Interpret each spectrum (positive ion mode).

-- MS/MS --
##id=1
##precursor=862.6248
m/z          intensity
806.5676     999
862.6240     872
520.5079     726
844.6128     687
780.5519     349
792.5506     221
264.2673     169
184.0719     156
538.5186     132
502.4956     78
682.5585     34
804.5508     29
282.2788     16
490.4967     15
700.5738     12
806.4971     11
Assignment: Ion formula C46H88NO13+; adduct and structure open. tR 353 s.
Annotated peaks: 862.6240 C46H88NO13+ (precursor); 844.6128 C46H86NO12+ (H2O lost); 538.5186 C34H68NO3+; 520.5079 C34H66NO2+; 502.4956 C34H64NO+; 264.2673 C18H34N+; 184.0719 C9H12O4+•

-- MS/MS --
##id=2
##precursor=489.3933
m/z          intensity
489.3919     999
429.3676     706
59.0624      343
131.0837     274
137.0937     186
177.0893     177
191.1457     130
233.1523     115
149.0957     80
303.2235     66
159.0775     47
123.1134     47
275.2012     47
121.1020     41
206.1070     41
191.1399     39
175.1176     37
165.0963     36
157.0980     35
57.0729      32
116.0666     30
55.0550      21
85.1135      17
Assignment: Tentative composition C31H53O4+. This scan alone may not settle the call. Much of the strong signal is not assigned to this ion. tR 341 s.

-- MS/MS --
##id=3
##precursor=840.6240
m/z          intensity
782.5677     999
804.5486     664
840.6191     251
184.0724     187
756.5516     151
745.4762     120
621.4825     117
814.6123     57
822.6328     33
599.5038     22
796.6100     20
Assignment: Tentative composition C47H88N2O8P+. What was isolated is the M+1 isotope of that ion. tR 366 s.

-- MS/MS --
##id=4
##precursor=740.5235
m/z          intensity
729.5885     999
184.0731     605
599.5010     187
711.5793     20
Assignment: Ion formula C41H75NO8P+; adduct and structure open. tR 368 s.

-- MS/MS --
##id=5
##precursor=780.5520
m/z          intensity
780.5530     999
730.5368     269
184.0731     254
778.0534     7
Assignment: Ion C44H79NO8P+, likely [M+H]+ of C44H78NO8P; structure open. Class: Glycerophospholipids. tR 343 s.
Annotated peaks: 780.5530 C44H79NO8P+ (precursor); 730.5368 C40H77NO8P+ (C4H2 lost); 184.0731 C5H15NO4P+

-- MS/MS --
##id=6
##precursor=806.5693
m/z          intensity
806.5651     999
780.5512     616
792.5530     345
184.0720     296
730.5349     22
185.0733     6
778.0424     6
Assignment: Ion C46H81NO8P+, likely [M+H]+ of C46H80NO8P; structure open. tR 353 s.
Annotated peaks: 806.5651 C46H81NO8P+ (precursor); 792.5530 C45H79NO8P+ (CH2 lost); 780.5512 C44H79NO8P+ (C2H2 lost); 184.0720 C5H15NO4P+

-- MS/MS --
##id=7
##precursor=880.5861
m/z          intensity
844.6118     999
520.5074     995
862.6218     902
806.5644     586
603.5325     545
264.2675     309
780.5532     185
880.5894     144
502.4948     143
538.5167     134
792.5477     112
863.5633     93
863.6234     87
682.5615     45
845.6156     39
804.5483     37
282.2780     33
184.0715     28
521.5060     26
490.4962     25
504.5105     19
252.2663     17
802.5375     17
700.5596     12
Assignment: Tentative composition C45H87NO13P+. tR 353 s.
Annotated peaks: 880.5894 C45H87NO13P+ (precursor); 863.5633 C45H84O13P+ (NH3 lost); 780.5532 C44H79NO8P+; 682.5615 C40H76NO7+; 603.5325 C39H71O4+; 538.5167 C34H68NO3+; 520.5074 C34H66NO2+; 502.4948 C34H64NO+; 264.2675 C18H34N+

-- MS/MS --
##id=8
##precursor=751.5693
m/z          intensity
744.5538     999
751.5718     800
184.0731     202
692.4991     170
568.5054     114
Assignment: Ion formula C41H81N2NaO6P+; adduct and structure open. tR 369 s.

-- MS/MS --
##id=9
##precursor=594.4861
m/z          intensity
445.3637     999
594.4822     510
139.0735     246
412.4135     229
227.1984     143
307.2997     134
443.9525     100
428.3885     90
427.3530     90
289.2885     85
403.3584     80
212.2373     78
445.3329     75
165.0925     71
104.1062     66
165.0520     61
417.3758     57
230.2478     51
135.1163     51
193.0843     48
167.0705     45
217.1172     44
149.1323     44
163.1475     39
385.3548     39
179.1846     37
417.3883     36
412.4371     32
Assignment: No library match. No confident formula. Low-mass fragments fit 135.1163 C10H15+, 104.1062 C5H14NO+. tR 352 s.

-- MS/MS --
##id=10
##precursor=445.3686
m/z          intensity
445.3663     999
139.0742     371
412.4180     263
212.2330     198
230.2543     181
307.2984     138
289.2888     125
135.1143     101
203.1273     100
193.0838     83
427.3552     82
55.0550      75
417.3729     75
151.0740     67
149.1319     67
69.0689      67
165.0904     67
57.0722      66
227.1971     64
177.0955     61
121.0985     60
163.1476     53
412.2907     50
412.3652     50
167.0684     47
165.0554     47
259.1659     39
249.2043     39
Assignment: Ion formula C29H49O3+; adduct and structure open. This scan alone may not settle the call. tR 352 s.

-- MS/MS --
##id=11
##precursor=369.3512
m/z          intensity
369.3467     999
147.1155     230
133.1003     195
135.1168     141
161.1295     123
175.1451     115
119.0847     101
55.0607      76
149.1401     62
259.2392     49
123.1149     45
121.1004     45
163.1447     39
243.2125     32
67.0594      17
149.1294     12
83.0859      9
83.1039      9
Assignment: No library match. No confident formula. Low-mass fragments fit 149.1401 C5H17N4O+, 135.1168 C10H15+, 133.1003 C10H13+, 121.1004 C9H13+, 119.0847 C9H11+. tR 365 s.

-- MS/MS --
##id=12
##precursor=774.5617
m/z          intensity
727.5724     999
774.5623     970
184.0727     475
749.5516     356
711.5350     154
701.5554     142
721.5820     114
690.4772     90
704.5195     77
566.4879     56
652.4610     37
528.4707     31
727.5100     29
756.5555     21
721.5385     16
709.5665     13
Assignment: Tentative composition C42H81NO9P+. tR 340 s.

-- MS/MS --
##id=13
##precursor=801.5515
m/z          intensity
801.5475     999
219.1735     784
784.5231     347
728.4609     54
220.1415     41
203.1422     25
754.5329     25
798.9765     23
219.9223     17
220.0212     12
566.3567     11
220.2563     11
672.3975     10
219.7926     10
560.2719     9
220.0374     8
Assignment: [M+NH4]+ of C48H69N3O6; best candidate, uncertain: Irganox 3114, CC(C)(C)c1cc(Cn2c(=O)n(Cc3cc(C(C)(C)C)c(O)c(C(C)(C)C)c3)c(=O)n(Cc3cc(C(C)(C)C)c(O)c(C(C)(C)C)c3)c2=O)cc(C(C)(C)C)c1O. Class: Benzene and substituted derivatives. tR 348 s.
Annotated peaks: 801.5475 C48H73N4O6+ (precursor); 784.5231 C48H70N3O6+ (NH3 lost); 728.4609 C44H62N3O6+ (C4H11N lost); 219.1735 C15H23O+
Possible structures for C48H69N3O6 [M+NH4]+ (probability): Irganox 3114, CC(C)(C)c1cc(Cn2c(=O)n(Cc3cc(C(C)(C)C)c(O)c(C(C)(C)C)c3)c(=O)n(Cc3cc(C(C)(C)C)c(O)c(C(C)(C)C)c3)c2=O)cc(C(C)(C)C)c1O, p=66%; something else, p=34%

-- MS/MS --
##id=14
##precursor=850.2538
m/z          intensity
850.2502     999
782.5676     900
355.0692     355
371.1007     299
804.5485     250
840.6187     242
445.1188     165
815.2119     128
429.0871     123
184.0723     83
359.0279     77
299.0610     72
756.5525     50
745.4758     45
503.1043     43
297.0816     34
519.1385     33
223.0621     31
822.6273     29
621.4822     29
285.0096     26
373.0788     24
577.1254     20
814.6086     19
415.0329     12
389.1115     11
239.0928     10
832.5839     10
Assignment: Reads as siloxane background ion. This scan alone may not settle the call. tR 367 s.

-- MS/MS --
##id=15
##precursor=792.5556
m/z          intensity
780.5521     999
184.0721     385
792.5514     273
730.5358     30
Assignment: Ion C45H79NO8P+, likely [M+H]+ of C45H78NO8P; structure open. This scan alone may not settle the call. tR 353 s.
Annotated peaks: 792.5514 C45H79NO8P+ (precursor); 184.0721 C5H15NO4P+

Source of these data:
Run type: pooled QC
Title: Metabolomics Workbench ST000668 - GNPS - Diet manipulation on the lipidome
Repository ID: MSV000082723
